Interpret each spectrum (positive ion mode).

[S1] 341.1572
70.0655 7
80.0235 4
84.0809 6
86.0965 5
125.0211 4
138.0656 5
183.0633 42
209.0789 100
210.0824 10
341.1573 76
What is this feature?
C15H26NaO7+; most likely C15H26O7 as [M+Na]+. No structure assigned. Confidence 0.80. Retention time: 2.2 min.
Assigned peaks: 341.1573 C15H26NaO7+ precursor | 209.0789 C9H14NaO4+ | 183.0633 C7H12NaO4+ | 125.0211 C4H6NaO3+

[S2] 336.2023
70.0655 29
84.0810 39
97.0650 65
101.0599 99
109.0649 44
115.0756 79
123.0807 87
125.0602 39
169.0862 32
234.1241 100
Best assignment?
The ion is C15H30NO7+. This scan alone may not settle the call. Confidence 0.96. Retention time: 2.1 min.
Assigned peaks: 169.0862 C9H13O3+ | 125.0602 C7H9O2+ | 115.0756 C6H11O2+ | 109.0649 C7H9O+ | 101.0599 C5H9O2+ | 97.0650 C6H9O+

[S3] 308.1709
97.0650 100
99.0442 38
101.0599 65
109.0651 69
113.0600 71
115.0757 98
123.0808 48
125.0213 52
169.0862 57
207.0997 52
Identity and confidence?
Ion formula probably C13H26NO7+. Confidence 0.75. Retention time: 2.2 min.
Assigned peaks: 169.0862 C9H13O3+ | 115.0757 C6H11O2+ | 113.0600 C6H9O2+ | 109.0651 C7H9O+ | 101.0599 C5H9O2+ | 99.0442 C5H7O2+ | 97.0650 C6H9O+

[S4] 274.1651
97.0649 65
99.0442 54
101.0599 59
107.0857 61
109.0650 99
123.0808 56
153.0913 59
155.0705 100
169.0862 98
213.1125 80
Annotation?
Ion formula probably C13H24NO5+. Confidence 0.88. Retention time: 2.2 min.
Assigned peaks: 213.1125 C11H17O4+ | 169.0862 C9H13O3+ | 155.0705 C8H11O3+ | 153.0913 C9H13O2+ | 109.0650 C7H9O+ | 107.0857 C8H11+ | 101.0599 C5H9O2+ | 99.0442 C5H7O2+ | 97.0649 C6H9O+

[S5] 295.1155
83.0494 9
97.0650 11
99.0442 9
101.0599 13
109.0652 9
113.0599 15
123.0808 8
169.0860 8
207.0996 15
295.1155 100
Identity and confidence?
Small ions: 113.0599 C6H9O2+, 109.0652 C7H9O+, 101.0599 C5H9O2+, 99.0442 C5H7O2+, 97.0650 C6H9O+, 83.0494 C5H7O+. Retention time: 2.2 min.

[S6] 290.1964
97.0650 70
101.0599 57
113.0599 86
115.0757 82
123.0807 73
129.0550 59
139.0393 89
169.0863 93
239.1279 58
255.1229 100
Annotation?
C14H28NO5+; most likely C14H24O5 as [M+NH4]+. No structure assigned. Confidence 0.86. Retention time: 2.0 min.
Assigned peaks: 139.0393 C7H7O3+ | 129.0550 C6H9O3+ | 115.0757 C6H11O2+ | 113.0599 C6H9O2+ | 101.0599 C5H9O2+ | 97.0650 C6H9O+

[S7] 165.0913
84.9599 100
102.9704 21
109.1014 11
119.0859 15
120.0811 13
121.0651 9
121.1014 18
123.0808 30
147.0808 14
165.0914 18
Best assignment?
Neutral losses: H2O to 147.0808, CH2O2 to 119.0859. Small ions: 121.0651 C8H9O+, 120.0811 C8H10N+, 119.0859 C9H11+, 109.1014 C8H13+. Retention time: 2.1 min.

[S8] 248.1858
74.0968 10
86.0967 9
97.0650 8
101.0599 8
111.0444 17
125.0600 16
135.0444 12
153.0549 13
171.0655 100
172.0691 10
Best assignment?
Ion formula probably C12H26NO4+. This spectrum alone may not be enough to confirm it. Some main peaks are unassigned, so the spectrum may be mixed. Retention time: 2.0 min.

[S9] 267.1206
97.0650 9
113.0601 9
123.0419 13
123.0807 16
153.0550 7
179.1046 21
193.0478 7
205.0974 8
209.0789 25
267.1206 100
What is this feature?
Small ions: 113.0601 C6H9O2+, 97.0650 C6H9O+. Retention time: 2.1 min.

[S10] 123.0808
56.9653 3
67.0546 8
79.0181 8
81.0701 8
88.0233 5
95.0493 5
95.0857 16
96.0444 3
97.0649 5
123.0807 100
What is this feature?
C8H11O+; most likely C8H10O as [M+H]+. No structure assigned. Confidence 0.84. Retention time: 2.1 min.
Assigned peaks: 97.0649 C6H9O+ | 95.0857 C7H11+ | 95.0493 C6H7O+ | 81.0701 C6H9+ | 79.0181 C5H3O+ | 67.0546 C5H7+

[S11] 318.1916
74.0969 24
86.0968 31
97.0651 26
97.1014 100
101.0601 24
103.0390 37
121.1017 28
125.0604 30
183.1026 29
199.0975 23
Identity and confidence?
Ion formula probably C15H28NO6+. This scan alone may not settle the call. Confidence 0.85. Retention time: 1.9 min.
Assigned peaks: 199.0975 C10H15O4+ | 183.1026 C10H15O3+ | 125.0604 C7H9O2+ | 103.0390 C4H7O3+ | 101.0601 C5H9O2+ | 97.1014 C7H13+ | 97.0651 C6H9O+

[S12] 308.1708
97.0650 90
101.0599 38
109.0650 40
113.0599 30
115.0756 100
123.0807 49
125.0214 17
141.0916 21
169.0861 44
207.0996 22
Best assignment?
Ion formula probably C13H26NO7+. Confidence 0.75. Retention time: 2.0 min.
Assigned peaks: 169.0861 C9H13O3+ | 141.0916 C8H13O2+ | 115.0756 C6H11O2+ | 113.0599 C6H9O2+ | 109.0650 C7H9O+ | 101.0599 C5H9O2+ | 97.0650 C6H9O+

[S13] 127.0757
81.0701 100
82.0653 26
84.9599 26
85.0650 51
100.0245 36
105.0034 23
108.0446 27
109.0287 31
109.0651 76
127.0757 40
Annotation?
C7H11O2+; most likely C7H10O2 as [M+H]+. No structure assigned. Confidence 0.90. Retention time: 2.0 min.
Assigned peaks: 127.0757 C7H11O2+ precursor | 109.0651 C7H9O+ | 85.0650 C5H9O+ | 81.0701 C6H9+

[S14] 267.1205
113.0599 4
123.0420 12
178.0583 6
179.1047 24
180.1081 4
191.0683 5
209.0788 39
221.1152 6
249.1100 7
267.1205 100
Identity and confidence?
C12H20NaO5+; most likely C12H20O5 as [M+Na]+. No structure assigned. Confidence 0.86. Retention time: 1.9 min.
Assigned peaks: 267.1205 C12H20NaO5+ precursor | 249.1100 C12H18NaO4+ | 221.1152 C11H18NaO3+ | 209.0788 C9H14NaO4+ | 191.0683 C9H12NaO3+ | 179.1047 C9H16NaO2+ | 123.0420 C5H8NaO2+ | 113.0599 C6H9O2+

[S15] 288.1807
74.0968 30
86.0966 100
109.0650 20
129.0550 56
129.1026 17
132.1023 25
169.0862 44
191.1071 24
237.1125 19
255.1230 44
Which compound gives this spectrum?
C14H26NO5+; most likely C14H25NO5 as [M+H]+. No structure assigned. Likely class: Carboxylic acids and derivatives. Confidence 0.85. Retention time: 2.1 min.
Assigned peaks: 191.1071 C12H15O2+ | 169.0862 C9H13O3+ | 132.1023 C6H14NO2+ | 129.0550 C6H9O3+ | 109.0650 C7H9O+ | 86.0966 C5H12N+ | 74.0968 C4H12N+

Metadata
Organism: Mus musculus
Acquired on: Q Exactive
Preparation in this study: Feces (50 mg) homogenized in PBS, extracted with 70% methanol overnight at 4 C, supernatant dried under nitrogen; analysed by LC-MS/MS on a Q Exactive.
This injection: material: feces; treatment: mono-colonized with Bacteroides uniformis
Dataset: Mono-Colonized GF Reporter Mice
